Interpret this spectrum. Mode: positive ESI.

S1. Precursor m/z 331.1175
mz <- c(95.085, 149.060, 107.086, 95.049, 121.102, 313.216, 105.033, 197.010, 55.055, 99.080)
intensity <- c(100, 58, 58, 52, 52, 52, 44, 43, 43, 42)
assignment <- c("C7H11+", "C9H9O2+", "C8H11+", "C6H7O+", "C9H13+", NA, "C7H5O+", NA, "C4H7+", "C6H11O+")
What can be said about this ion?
Ion formula probably C18H19O6+. Retention time: 363 s.

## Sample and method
Acquired on: Q Exactive
Run type: blank
Method: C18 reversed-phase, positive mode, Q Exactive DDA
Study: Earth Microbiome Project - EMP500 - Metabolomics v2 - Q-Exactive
